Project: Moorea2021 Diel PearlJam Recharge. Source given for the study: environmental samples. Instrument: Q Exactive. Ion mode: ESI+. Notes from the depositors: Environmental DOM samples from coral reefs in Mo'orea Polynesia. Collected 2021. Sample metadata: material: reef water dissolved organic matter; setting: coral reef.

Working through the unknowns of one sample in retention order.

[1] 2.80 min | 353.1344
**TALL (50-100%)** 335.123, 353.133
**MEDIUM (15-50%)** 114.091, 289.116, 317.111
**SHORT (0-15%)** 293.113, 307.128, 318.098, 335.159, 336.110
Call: Mass differences fit H2O to 335.123, H2O + NH3 to 318.098, CH2O2 to 307.128, C2H4O2 to 293.113. Ion formula probably C16H21N2O7+.

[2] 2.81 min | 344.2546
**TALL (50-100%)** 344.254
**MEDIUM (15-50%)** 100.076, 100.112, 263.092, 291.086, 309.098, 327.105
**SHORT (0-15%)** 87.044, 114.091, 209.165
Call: Ion formula C17H34N3O4+; adduct and structure open. A better scan would help confirm this.

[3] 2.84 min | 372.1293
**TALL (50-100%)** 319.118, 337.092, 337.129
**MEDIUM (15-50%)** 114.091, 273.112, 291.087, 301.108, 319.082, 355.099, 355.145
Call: Mass differences fit H2O + NH3 to 337.092. Main product ions: 337.092 C16H17O8+, 319.082 C16H15O7+, 291.087 C15H15O6+. Ion formula C16H22NO9+; adduct and structure open.

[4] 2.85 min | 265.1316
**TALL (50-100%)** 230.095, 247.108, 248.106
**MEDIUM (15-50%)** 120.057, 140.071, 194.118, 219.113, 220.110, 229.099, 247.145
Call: Mass differences fit H2O + NH3 to 230.095, CH3NO to 220.110.

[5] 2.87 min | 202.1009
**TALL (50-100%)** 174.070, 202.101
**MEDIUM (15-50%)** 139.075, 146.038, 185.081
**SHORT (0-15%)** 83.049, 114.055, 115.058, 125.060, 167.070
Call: Mass differences fit C2H4 to 174.070, C4H8 to 146.038. Ion C8H16N3OS+, likely [M+H]+ of C8H15N3OS; structure open. A better scan would help confirm this.

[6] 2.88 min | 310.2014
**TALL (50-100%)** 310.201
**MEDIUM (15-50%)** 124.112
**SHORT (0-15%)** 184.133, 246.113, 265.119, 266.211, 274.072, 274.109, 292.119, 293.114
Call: Mass differences fit CO2 to 266.211. Ion formula probably C17H28NO4+. A better scan would help confirm this.

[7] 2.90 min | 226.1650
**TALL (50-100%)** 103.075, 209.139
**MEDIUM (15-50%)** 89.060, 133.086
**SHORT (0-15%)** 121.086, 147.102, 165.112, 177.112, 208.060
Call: Mass differences fit NH3 to 209.139. [M+NH4]+ of C9H20O5, probably COCCOCCOCCOCCO. Class: Organooxygen compounds.
Candidates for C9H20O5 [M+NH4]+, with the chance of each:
  COCCOCCOCCOCCO: 0.81
  none of these: 0.19

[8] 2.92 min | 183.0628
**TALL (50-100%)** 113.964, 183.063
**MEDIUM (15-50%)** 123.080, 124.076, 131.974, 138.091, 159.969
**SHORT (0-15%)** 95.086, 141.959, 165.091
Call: Ion formula probably C7H12NaO4+. A better scan would help confirm this. Much of the strong signal is not assigned to this ion.

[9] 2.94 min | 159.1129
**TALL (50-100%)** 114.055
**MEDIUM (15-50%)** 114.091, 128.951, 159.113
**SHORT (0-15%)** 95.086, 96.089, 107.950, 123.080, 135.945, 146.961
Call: Mass differences fit CH3NO to 114.091, C2H7N to 114.055. Ion C7H15N2O2+, likely [M+H]+ of C7H14N2O2; structure open.

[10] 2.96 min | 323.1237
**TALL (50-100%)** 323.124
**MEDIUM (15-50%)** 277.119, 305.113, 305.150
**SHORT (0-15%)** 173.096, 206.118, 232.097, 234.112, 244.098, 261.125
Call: Mass differences fit H2O to 305.113, CH2O2 to 277.119. Ion C15H19N2O6+, likely [M+H]+ of C15H18N2O6; structure open. A better scan would help confirm this.

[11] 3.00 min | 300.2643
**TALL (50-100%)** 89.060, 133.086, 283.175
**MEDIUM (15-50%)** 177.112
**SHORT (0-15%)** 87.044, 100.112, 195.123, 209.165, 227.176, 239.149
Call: Small ions: 89.060 C4H9O2+.

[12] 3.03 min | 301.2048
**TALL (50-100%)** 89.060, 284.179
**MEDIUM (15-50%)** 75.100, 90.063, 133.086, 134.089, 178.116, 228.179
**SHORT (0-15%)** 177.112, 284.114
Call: Mass differences fit NH3 to 284.179. Small ions: 89.060 C4H9O2+.

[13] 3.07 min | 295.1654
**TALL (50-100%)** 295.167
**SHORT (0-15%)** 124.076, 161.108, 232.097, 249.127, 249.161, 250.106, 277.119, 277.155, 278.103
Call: Mass differences fit H2O to 277.155, CH2O2 to 249.161. Ion formula probably C15H23N2O4+. This ion alone may not settle the call.

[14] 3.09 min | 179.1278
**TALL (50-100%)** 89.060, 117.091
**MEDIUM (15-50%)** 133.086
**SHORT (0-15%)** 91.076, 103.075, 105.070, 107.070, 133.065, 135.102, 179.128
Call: Mass differences fit C2H6O to 133.086. Assigned ions: 117.091 C6H13O2+, 89.060 C4H9O2+. Tentatively 2-[2-(2-Ethoxyethoxy)ethoxy]ethanol, CCOCCOCCOCCO (C8H18O4, [M+H]+). Class: Organooxygen compounds.
Candidates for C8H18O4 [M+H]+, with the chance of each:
  2-[2-(2-Ethoxyethoxy)ethoxy]ethanol, CCOCCOCCOCCO: 0.60
  2-(2-(2-ethoxyethoxy)ethoxy)ethanol, COCCOCCOCCOC: 0.10
  none of these: 0.30

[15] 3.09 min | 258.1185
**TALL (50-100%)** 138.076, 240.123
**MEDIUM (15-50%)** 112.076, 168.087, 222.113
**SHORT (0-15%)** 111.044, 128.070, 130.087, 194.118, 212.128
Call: No annotation.

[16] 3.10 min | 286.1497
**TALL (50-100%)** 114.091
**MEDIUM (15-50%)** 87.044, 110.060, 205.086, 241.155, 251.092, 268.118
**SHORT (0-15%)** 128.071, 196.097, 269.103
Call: Ion formula probably C10H24NO8+. This ion alone may not settle the call.

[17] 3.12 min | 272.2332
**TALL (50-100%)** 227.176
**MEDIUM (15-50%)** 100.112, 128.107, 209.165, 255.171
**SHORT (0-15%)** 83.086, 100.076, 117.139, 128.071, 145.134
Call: Mass differences fit C2H7N to 227.176. Ion formula probably C14H30N3O2+. A better scan would help confirm this.

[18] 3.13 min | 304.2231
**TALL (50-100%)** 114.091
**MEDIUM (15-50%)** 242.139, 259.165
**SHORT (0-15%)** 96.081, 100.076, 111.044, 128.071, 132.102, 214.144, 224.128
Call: Mass differences fit C2H7N to 259.165. Fragments: 259.165 C12H23N2O4+, 214.144 C11H20NO3+, 128.071 C6H10NO2+, 114.091 C6H12NO+. Ion formula probably C14H30N3O4+.

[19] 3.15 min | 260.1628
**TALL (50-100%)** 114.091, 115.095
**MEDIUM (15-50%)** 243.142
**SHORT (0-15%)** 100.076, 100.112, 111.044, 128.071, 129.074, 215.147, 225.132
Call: Small ions: 128.071 C6H10NO2+, 114.091 C6H12NO+, 100.076 C5H10NO+.

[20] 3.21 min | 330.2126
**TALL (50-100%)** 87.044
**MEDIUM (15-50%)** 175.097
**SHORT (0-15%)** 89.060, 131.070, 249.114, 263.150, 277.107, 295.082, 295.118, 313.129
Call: Small ions: 89.060 C4H9O2+, 87.044 C4H7O2+.

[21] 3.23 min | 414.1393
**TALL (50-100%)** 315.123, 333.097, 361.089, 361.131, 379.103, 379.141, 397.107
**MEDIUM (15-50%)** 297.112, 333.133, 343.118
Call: Mass differences fit H2O + NH3 to 379.103. Ion C18H24NO10+, likely [M+NH4]+ of C18H20O10; structure open.

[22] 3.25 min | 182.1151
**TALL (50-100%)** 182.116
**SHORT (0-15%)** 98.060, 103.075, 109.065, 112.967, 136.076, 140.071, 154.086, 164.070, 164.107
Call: Ion formula C8H17NNaO2+; adduct and structure open. This ion alone may not settle the call.

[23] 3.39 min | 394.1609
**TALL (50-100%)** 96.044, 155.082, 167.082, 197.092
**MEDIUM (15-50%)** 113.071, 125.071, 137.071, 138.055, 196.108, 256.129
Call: Fragment formulas: 197.092 C9H13N2O3+, 167.082 C8H11N2O2+, 155.082 C7H11N2O2+. Ion formula probably C18H24N3O7+.

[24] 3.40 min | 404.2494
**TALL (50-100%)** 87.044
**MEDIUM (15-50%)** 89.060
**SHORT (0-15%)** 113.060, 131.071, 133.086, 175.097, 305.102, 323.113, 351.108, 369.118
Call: Small ions: 131.071 C6H11O3+, 89.060 C4H9O2+, 87.044 C4H7O2+.

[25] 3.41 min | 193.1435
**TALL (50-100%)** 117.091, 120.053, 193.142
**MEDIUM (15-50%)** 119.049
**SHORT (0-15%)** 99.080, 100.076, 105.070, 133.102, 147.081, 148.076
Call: Main product ions: 117.091 C6H13O2+, 99.080 C6H11O+. Ion C9H21O4+, likely [M+H]+ of C9H20O4; structure open.

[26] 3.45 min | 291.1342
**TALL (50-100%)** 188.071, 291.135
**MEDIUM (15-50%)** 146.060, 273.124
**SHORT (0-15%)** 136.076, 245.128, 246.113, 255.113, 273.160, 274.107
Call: Mass differences fit NH3 to 274.107, H2O to 273.124, CH3NO to 246.113, CH2O2 to 245.128. [M+H]+ of C15H18N2O4; probably 2-[[1-carboxy-2-(1H-indol-3-yl)ethyl]amino]butanoic acid, CCC(NC(Cc1c[nH]c2ccccc12)C(=O)O)C(=O)O or a near isomer.

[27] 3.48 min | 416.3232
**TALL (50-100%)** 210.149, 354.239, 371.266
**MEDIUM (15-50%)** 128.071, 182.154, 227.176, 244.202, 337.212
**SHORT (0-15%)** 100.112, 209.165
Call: Mass differences fit C2H7N to 371.266. Small ions: 128.071 C6H10NO2+, 100.112 C6H14N+.

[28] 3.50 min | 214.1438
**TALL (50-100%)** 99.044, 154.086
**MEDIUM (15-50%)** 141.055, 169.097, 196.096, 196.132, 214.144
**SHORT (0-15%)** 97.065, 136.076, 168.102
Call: Mass differences fit H2O to 196.132, C2H6O to 168.102. Fragment formulas: 154.086 C8H12NO2+, 99.044 C5H7O2+. Ion C11H20NO3+, likely [M+H]+ of C11H19NO3; structure open.

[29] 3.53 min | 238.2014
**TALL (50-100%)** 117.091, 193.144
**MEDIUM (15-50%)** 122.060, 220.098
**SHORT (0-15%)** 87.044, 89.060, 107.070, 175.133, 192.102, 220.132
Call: Mass differences fit C2H7N to 193.144. Main product ions: 193.144 C9H21O4+, 175.133 C9H19O3+, 117.091 C6H13O2+, 107.070 C4H11O3+, 89.060 C4H9O2+, 87.044 C4H7O2+. Ion C11H28NO4+, likely [M+NH4]+ of C11H24O4; structure open.

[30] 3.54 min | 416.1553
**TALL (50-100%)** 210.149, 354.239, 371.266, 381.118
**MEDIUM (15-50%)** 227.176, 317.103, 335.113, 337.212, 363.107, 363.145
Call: Mass differences fit H2O + NH3 to 381.118. Fragments: 381.118 C18H21O9+, 363.107 C18H19O8+, 335.113 C17H19O7+, 210.149 C12H20NO2+. Ion formula probably C18H26NO10+.

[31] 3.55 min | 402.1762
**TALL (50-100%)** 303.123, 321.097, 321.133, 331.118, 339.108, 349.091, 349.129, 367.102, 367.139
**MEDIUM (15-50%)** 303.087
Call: Mass differences fit H2O + NH3 to 367.139. Ion C18H28NO9+, likely [M+NH4]+ of C18H24O9; structure open.

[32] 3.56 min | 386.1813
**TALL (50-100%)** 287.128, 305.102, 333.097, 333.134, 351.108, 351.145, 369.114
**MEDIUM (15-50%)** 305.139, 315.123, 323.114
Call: Mass differences fit H2O + NH3 to 351.145.

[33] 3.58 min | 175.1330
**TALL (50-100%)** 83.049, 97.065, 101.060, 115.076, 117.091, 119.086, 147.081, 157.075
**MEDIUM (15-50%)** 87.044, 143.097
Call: Ion C9H19O3+, likely [M+H]+ of C9H18O3; structure open.

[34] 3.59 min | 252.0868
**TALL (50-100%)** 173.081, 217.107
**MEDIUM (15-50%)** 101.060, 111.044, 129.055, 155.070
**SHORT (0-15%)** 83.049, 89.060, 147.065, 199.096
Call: Small ions: 173.081 C8H13O4+, 155.070 C8H11O3+, 111.044 C6H7O2+.
